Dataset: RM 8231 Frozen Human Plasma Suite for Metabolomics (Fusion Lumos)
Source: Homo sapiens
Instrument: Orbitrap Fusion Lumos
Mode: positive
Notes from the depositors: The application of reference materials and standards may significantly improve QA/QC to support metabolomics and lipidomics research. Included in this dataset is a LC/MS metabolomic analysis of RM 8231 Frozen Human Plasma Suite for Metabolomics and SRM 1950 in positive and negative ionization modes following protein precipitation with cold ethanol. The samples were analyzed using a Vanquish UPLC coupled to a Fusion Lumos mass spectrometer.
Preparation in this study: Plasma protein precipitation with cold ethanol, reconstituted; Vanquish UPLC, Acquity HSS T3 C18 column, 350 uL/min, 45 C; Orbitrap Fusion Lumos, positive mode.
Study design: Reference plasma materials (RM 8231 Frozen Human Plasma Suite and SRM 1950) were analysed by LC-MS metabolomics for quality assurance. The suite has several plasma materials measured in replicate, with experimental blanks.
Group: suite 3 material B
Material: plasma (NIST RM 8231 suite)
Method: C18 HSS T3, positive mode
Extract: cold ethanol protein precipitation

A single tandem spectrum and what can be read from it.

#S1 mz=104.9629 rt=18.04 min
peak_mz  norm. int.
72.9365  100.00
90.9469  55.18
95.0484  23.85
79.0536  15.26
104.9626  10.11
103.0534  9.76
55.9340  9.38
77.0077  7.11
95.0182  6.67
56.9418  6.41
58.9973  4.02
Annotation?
Likely iron adduct ion: FeCH5O2+. This scan alone may not settle the call. (p = 0.95)
